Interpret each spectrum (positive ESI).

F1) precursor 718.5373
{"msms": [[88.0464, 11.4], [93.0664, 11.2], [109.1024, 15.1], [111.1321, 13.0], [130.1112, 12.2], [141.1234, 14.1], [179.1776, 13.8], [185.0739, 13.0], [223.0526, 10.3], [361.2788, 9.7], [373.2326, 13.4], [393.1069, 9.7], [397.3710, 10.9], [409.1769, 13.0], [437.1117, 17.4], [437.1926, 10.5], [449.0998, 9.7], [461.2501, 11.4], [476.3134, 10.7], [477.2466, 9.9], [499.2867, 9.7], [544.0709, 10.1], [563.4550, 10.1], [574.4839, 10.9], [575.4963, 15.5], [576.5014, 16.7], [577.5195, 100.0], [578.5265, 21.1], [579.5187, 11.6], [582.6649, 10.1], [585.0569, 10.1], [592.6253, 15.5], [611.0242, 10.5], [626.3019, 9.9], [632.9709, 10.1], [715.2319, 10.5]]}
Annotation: Ion formula probably C39H77NO8P+. Likely class: Glycerophospholipids. It comes off at 392 s.
Assigned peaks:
  578.5265 C33H73NO4P+
  577.5195 C37H69O4+
  576.5014 C36H66NO4+
  574.4839 C36H64NO4+
  476.3134 C24H47NO6P+
  397.3710 C25H49O3+
  373.2326 C16H38O7P+
  109.1024 C8H13+

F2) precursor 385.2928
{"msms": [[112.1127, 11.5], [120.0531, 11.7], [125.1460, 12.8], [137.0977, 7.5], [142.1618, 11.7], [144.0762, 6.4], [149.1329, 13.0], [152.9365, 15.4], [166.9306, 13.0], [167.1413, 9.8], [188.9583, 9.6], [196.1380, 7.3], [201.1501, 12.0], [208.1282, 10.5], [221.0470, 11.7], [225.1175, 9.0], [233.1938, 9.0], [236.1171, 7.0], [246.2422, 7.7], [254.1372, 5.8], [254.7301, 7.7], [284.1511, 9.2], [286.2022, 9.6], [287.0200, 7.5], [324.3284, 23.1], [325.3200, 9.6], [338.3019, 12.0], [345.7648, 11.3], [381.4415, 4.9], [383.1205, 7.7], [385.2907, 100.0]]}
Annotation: Low-mass fragments fit 149.1329 C11H17+, 112.1127 C7H14N+. No formula scored well. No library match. It comes off at 463 s.

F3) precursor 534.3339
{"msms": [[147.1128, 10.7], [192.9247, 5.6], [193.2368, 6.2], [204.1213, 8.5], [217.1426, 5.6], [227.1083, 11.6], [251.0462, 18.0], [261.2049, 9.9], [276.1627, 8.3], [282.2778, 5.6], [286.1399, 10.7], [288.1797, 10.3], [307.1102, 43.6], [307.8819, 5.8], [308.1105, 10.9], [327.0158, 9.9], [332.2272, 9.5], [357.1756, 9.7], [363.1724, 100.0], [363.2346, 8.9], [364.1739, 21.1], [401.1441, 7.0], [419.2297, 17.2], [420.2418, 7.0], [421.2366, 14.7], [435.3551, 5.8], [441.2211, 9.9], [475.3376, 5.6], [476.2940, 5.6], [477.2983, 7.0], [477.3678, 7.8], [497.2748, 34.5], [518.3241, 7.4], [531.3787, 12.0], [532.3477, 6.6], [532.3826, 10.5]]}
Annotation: Ion C30H49NO5P+, likely [M+NH4]+ of C30H45O5P; structure open. A better scan would help confirm this. It comes off at 494 s.
Assigned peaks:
  476.2940 C27H43NO4P+ loss of C3H6O
  475.3376 C29H48O3P+ loss of CHNO2
  363.1724 C20H28O4P+
  307.1102 C16H20O4P+
  282.2778 C18H36NO+
  251.0462 C12H12O4P+
  227.1083 C15H15O2+
Possible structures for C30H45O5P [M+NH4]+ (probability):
  CC(=O)OP(=O)(Oc1ccc(C(C)(C)C)cc1C(C)(C)C)Oc1ccc(C(C)(C)C)cc1C(C)(C)C (in silico) (18%)
  not listed (82%)

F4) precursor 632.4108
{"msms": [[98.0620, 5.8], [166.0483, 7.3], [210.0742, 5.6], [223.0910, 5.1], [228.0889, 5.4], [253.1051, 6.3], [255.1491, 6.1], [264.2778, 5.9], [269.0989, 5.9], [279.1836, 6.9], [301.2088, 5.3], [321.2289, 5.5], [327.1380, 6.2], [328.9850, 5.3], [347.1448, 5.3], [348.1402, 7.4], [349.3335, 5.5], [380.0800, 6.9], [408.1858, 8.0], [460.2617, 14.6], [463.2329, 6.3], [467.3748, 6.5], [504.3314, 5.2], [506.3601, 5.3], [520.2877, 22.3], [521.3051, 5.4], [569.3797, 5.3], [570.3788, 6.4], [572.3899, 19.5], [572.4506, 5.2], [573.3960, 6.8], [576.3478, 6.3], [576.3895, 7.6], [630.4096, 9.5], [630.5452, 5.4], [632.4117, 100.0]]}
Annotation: Neutral losses: C4H8 to 576.3478, C2H4O2 to 572.3899. No formula scored well. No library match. It comes off at 536 s.

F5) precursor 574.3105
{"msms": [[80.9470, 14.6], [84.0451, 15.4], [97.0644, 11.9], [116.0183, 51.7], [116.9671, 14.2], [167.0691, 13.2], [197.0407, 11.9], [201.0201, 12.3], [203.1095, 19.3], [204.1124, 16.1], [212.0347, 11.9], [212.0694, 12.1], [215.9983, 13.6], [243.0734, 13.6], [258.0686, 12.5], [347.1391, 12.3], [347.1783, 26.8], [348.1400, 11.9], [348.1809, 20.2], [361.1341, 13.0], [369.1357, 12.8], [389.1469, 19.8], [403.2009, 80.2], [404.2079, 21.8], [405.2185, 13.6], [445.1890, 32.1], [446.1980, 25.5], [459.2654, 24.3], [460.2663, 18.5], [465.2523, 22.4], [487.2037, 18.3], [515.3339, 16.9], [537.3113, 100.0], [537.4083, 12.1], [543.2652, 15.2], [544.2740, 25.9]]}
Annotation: Neutral losses: CH5N to 543.2652. Low-mass fragments fit 84.0451 C4H6NO+. Possible markers: 84.0451 (glutamate or glutamine fragment). No formula scored well. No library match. It comes off at 574 s.

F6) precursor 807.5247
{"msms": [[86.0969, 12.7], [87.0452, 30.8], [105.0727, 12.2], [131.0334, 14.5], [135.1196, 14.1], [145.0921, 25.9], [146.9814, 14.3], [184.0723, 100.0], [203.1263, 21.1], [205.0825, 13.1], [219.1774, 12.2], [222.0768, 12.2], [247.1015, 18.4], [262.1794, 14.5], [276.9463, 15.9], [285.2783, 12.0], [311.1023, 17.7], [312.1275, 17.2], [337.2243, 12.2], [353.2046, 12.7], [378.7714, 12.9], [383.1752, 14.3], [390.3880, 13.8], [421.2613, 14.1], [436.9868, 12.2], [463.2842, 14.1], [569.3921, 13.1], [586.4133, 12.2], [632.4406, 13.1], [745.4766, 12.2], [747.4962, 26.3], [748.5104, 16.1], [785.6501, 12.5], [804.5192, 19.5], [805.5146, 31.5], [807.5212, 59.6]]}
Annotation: Low-mass fragments fit 87.0452 C4H7O2+, 86.0969 C5H12N+. No formula scored well. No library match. It comes off at 635 s.

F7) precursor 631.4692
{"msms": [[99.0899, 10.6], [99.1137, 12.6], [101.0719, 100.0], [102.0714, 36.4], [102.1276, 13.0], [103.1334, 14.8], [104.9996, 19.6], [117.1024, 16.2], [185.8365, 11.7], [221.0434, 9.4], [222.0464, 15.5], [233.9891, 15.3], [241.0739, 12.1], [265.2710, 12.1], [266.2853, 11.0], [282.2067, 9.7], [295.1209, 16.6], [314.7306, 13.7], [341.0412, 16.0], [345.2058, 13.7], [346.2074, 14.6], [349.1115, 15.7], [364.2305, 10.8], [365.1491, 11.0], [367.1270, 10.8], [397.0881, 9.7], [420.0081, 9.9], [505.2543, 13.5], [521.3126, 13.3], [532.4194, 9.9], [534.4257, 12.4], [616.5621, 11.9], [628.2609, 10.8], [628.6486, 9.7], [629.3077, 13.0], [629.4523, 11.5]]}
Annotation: Low-mass fragments fit 117.1024 C5H13N2O+, 102.1276 C6H16N+, 101.0719 C4H9N2O+. No formula scored well. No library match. It comes off at 656 s.

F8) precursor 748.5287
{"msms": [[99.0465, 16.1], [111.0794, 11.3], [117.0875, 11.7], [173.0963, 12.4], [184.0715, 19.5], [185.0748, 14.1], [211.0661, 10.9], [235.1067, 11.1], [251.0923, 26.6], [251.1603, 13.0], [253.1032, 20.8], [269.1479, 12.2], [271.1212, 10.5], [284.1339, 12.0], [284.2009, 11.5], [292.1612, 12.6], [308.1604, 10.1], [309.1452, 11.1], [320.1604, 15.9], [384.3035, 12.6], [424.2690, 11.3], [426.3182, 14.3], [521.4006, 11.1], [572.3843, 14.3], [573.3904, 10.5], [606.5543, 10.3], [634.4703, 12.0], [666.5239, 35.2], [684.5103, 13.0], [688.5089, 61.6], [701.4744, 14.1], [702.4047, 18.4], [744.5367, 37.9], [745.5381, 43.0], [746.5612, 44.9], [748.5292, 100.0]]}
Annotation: Neutral losses: C2H4O2 to 688.5089, CH2O2 + H2O to 684.5103. No formula scored well. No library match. It comes off at 685 s.

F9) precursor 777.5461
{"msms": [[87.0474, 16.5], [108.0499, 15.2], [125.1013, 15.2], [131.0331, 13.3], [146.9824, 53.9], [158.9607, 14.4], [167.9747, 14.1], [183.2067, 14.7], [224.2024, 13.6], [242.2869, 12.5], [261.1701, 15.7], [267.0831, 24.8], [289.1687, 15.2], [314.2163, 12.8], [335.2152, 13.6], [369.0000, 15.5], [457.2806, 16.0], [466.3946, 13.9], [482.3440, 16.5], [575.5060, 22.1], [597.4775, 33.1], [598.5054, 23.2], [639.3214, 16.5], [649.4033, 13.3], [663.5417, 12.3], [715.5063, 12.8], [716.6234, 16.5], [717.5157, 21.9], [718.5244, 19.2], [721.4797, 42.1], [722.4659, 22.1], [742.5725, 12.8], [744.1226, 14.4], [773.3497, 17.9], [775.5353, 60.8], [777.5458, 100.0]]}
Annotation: Neutral losses: C4H8 to 721.4797. No formula scored well. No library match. It comes off at 716 s.

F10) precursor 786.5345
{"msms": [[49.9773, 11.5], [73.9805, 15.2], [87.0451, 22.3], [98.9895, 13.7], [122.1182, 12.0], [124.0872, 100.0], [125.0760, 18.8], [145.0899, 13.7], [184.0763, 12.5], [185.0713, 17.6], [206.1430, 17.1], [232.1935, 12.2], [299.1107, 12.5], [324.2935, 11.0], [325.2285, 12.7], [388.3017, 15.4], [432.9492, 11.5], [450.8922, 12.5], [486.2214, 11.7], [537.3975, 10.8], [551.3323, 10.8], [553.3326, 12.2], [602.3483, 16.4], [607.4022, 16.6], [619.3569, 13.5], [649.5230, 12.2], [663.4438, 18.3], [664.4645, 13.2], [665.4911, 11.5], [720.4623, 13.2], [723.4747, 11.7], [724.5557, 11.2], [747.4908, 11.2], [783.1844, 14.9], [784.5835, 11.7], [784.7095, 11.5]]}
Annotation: Ion formula probably C42H77NO10P+. A better scan would help confirm this. It comes off at 772 s.
Assigned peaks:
  720.4623 C40H67NO8P+ loss of C2H10O2
  665.4911 C39H70O6P+
  664.4645 C38H67NO6P+
  619.3569 C31H56O10P+
  602.3483 C30H53NO9P+
  551.3323 C27H52O9P+
  486.2214 C23H37NO8P+
  388.3017 C28H38N+
  299.1107 C14H19O7+
  184.0763 C12H10NO+
  87.0451 C4H7O2+

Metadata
MS platform: maXis
Run type: blank
Project: CF Strains ASM Media
Accession: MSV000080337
